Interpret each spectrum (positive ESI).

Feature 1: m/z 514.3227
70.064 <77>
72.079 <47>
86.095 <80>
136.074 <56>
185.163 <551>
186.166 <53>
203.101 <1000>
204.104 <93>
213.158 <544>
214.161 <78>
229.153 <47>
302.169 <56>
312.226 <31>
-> Likely formula C24H43N5O7 ([M+H]+, ion C24H44N5O7+). Observed at 2.9 min.

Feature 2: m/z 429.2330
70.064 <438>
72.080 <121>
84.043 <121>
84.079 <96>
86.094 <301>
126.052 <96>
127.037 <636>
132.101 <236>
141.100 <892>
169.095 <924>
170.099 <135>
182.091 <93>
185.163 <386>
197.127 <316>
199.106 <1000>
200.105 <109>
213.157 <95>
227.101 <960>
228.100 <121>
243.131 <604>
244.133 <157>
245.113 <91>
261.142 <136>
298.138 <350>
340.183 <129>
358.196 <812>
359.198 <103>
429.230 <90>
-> Likely formula C19H32N4O7 ([M+H]+, ion C19H33N4O7+). Class: Polypeptides. Observed at 2.6 min.
Possible structures for C19H32N4O7 [M+H]+ (probability): CC(C)CC(NC(=O)C(CCC(=O)O)NC(=O)C1CCCN1C(=O)C(C)N)C(=O)O (in silico) (0.10); CCC(C)C(NC(=O)C(CCC(=O)O)NC(=O)C1CCCN1C(=O)C(C)N)C(=O)O (in silico) (0.06); something else (0.84)

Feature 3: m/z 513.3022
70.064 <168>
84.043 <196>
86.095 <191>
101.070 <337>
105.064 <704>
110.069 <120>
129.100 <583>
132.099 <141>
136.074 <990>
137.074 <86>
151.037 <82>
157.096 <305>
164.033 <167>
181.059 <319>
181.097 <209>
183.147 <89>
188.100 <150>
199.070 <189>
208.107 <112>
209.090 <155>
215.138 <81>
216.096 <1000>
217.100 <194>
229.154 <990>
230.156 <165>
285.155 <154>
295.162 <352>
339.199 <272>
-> Ion formula probably C28H41N4O5+. This ion alone may not settle the call. Observed at 2.7 min.

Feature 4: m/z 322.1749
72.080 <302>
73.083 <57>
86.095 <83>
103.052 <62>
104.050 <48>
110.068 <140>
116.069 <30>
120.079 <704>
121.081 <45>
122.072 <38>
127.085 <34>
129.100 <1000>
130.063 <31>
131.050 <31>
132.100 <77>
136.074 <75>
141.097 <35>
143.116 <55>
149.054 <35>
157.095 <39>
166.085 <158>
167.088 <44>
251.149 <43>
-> Tentatively Val-Gly-Phe, CC(C)C(N)C(=O)NCC(=O)NC(Cc1ccccc1)C(=O)O or a related isomer (C16H23N3O4, [M+H]+). Class: Polypeptides. Observed at 2.8 min.
Possible structures for C16H23N3O4 [M+H]+ (probability): Val-Gly-Phe, CC(C)C(N)C(=O)NCC(=O)NC(Cc1ccccc1)C(=O)O (0.64); something else (0.36)

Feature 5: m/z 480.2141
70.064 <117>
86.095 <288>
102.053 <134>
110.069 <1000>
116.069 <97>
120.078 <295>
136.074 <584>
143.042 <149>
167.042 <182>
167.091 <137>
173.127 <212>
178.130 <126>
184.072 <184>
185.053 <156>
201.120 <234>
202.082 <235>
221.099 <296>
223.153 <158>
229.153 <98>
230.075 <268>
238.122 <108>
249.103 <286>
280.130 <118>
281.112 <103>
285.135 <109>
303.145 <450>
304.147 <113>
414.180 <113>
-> Small ions: 143.042 C5H7N2O3+, 116.069 C5H10NO2+, 102.053 C4H8NO2+, 86.095 C5H12N+, 70.064 C4H8N+. Observed at 2.8 min.

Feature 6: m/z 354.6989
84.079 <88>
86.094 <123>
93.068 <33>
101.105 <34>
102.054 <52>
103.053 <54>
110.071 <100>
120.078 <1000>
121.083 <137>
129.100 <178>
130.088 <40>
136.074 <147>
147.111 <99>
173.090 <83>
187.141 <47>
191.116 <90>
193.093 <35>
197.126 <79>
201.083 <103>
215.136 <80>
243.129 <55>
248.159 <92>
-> Small ions: 102.054 C4H8NO2+, 86.094 C5H12N+, 84.079 C5H10N+. Observed at 2.6 min.

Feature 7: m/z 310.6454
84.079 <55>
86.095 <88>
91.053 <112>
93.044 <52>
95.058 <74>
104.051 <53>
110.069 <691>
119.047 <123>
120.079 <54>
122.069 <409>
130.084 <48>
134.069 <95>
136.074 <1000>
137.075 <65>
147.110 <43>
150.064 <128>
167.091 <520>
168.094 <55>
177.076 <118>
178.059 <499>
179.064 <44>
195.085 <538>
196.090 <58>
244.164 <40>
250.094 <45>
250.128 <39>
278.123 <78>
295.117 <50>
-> Small ions: 86.095 C5H12N+, 84.079 C5H10N+. Observed at 2.7 min.

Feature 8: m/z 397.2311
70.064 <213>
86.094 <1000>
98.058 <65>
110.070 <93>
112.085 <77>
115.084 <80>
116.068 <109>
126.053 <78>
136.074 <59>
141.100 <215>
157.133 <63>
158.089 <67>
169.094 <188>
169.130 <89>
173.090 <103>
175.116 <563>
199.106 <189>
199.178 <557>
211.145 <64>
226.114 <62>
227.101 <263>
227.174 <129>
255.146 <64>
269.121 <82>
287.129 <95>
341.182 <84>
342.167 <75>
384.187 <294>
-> Small ions: 116.068 C5H10NO2+, 86.094 C5H12N+, 70.064 C4H8N+. Possible markers: 86.094 (leucine or isoleucine immonium), 70.064 (proline immonium). Observed at 2.6 min.

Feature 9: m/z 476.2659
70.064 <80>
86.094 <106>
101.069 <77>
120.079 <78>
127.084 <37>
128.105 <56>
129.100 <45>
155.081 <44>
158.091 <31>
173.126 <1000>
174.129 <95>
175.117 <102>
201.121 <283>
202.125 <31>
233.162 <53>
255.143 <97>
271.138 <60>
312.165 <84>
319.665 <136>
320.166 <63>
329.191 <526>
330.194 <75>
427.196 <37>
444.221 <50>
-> Small ions: 101.069 C4H9N2O+, 86.094 C5H12N+, 70.064 C4H8N+. Observed at 2.7 min.

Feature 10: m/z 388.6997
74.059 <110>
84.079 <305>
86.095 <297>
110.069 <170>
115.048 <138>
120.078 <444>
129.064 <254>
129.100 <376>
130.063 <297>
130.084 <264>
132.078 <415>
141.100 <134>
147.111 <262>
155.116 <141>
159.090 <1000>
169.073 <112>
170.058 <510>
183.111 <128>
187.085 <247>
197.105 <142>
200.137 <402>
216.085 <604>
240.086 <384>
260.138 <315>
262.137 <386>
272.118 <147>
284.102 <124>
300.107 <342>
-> Small ions: 86.095 C5H12N+, 84.079 C5H10N+, 74.059 C3H8NO+. Possible markers: 86.095 (leucine or isoleucine immonium), 84.079 (lysine or pipecolate immonium). Observed at 2.8 min.

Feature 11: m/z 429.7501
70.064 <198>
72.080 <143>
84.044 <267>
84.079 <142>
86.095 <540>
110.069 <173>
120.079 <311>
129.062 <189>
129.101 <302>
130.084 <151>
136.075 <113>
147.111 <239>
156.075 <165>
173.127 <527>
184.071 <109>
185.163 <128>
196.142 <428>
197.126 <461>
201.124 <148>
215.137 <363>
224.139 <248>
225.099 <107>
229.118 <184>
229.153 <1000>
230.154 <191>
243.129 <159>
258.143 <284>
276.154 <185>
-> Small ions: 86.095 C5H12N+, 84.079 C5H10N+, 84.044 C4H6NO+, 72.080 C4H10N+, 70.064 C4H8N+. Possible markers: 84.044 (glutamate or glutamine fragment), 70.064 (proline immonium). Observed at 2.9 min.

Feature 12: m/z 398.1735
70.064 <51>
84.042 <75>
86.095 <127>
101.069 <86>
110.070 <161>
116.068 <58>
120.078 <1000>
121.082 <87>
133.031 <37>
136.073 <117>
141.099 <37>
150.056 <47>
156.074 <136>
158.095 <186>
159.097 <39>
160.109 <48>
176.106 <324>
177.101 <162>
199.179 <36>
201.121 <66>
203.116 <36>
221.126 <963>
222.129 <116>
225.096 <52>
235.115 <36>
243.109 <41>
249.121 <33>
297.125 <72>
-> Tentatively Thr-Phe-Met, CSCCC(NC(=O)C(Cc1ccccc1)NC(=O)C(N)C(C)O)C(=O)O or a related isomer (C18H27N3O5S, [M+H]+). Observed at 2.8 min.
Possible structures for C18H27N3O5S [M+H]+ (probability): Thr-Phe-Met, CSCCC(NC(=O)C(Cc1ccccc1)NC(=O)C(N)C(C)O)C(=O)O (0.65); something else (0.35)

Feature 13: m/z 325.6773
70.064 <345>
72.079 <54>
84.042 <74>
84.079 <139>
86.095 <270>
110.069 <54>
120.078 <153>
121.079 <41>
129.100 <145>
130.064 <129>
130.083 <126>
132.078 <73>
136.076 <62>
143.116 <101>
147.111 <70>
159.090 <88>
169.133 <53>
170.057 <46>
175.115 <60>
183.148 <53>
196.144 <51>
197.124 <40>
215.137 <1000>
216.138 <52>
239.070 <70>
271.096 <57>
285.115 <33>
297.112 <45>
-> Small ions: 86.095 C5H12N+, 84.079 C5H10N+, 72.079 C4H10N+, 70.064 C4H8N+. Possible markers: 86.095 (leucine or isoleucine immonium), 70.064 (proline immonium). Observed at 2.7 min.

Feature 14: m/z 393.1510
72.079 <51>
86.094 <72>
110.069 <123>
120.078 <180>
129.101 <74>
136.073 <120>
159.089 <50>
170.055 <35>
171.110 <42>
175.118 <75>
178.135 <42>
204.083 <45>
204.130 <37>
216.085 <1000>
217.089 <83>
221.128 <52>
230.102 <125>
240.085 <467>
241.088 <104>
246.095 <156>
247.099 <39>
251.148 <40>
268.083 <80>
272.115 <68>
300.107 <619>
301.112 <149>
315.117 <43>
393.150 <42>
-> Tentatively COC(=O)NC(C(=O)OC)C(O)Cc1c(C)nc2n(C)c3nc[nH]c3c(=O)n12 (C16H20N6O6, [M+H]+). Observed at 2.8 min.
Possible structures for C16H20N6O6 [M+H]+ (probability): COC(=O)NC(C(=O)OC)C(O)Cc1c(C)nc2n(C)c3nc[nH]c3c(=O)n12 (0.52); something else (0.48)

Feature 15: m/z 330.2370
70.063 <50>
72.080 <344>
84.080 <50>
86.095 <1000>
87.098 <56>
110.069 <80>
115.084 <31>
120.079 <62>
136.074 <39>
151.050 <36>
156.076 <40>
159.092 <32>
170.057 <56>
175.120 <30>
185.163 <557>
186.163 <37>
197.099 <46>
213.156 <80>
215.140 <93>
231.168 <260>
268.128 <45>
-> Likely formula C16H31N3O4 ([M+H]+, ion C16H32N3O4+). Observed at 2.7 min.
Possible structures for C16H31N3O4 [M+H]+ (probability): Leu-Val-Val, CC(C)CC(N)C(=O)NC(C(=O)NC(C(=O)O)C(C)C)C(C)C (0.11); Ile-Val-Val, CCC(C)C(N)C(=O)NC(C(=O)NC(C(=O)O)C(C)C)C(C)C (0.05); Val-Ile-Val, CCC(C)C(NC(=O)C(N)C(C)C)C(=O)NC(C(=O)O)C(C)C (0.05); Val-Leu-Val, CC(C)CC(NC(=O)C(N)C(C)C)C(=O)NC(C(=O)O)C(C)C (0.03); something else (0.76)

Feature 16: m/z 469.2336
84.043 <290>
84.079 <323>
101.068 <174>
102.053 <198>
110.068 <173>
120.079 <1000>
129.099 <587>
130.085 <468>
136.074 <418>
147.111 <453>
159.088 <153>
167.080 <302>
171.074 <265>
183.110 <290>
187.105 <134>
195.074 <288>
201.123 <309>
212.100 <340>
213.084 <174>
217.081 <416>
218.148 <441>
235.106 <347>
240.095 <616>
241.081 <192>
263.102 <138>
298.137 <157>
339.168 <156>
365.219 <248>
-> Ion formula probably C26H33N2O6+. Observed at 2.7 min.
Possible structures for C26H32N2O6 [M+H]+ (probability): Fmoc-Lys(Boc)-OH, CC(C)(C)OC(=O)NCCCCC(NC(=O)OCC1c2ccccc2-c2ccccc21)C(=O)O (0.40); Boc-Lys(Fmoc)-OH, CC(C)(C)OC(=O)NC(CCCCNC(=O)OCC1c2ccccc2-c2ccccc21)C(=O)O (0.03); something else (0.57)

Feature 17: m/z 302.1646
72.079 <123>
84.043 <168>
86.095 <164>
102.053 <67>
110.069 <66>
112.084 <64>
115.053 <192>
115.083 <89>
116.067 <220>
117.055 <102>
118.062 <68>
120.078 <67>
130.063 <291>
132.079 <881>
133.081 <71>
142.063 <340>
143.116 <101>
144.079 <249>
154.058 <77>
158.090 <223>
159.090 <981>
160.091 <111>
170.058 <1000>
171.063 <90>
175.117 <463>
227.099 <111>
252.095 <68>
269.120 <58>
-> Small ions: 102.053 C4H8NO2+, 86.095 C5H12N+, 72.079 C4H10N+. Possible markers: 86.095 (leucine or isoleucine immonium). Observed at 2.6 min.

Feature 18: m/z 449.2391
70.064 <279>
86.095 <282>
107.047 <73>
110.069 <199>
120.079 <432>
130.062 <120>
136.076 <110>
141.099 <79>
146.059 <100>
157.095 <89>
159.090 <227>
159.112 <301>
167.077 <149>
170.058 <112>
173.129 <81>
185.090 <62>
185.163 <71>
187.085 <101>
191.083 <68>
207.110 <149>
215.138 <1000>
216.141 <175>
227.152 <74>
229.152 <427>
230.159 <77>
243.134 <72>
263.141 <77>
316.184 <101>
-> Ion formula probably C22H33N4O6+. A better scan would help confirm this. Observed at 2.9 min.

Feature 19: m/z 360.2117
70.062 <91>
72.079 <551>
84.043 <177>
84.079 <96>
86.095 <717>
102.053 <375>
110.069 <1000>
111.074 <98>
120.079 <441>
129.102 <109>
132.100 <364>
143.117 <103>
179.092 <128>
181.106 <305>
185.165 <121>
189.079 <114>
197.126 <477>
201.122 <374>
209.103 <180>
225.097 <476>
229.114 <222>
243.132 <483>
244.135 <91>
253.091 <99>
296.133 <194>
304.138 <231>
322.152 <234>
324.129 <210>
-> Likely formula C16H29N3O6 ([M+H]+, ion C16H30N3O6+). A better scan would help confirm this. Observed at 2.7 min.
Possible structures for C16H29N3O6 [M+H]+ (probability): Ile-Glu-Val, CCC(C)C(N)C(=O)NC(CCC(=O)O)C(=O)NC(C(=O)O)C(C)C (0.12); Glu-Val-Leu, CC(C)CC(NC(=O)C(NC(=O)C(N)CCC(=O)O)C(C)C)C(=O)O (0.09); Leu-Glu-Val, CC(C)CC(N)C(=O)NC(CCC(=O)O)C(=O)NC(C(=O)O)C(C)C (0.08); Glu-Ile-Val, CCC(C)C(NC(=O)C(N)CCC(=O)O)C(=O)NC(C(=O)O)C(C)C (0.05); something else (0.66)

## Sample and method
Sample origin: Mus musculus
Instrument: maXis
Study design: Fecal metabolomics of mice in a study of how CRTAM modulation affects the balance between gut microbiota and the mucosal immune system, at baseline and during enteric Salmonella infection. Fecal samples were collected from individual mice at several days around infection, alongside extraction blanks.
Treatment: Salmonella infection
Method: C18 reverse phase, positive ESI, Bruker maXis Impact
Extract: 50% methanol
Material: feces
Sex: male
Time: day 15
Health: unhealthy (Salmonella infected)
Data set: SEED - Mouse Fecal Samples
Tags: mouse, fecal, CMI, SEED
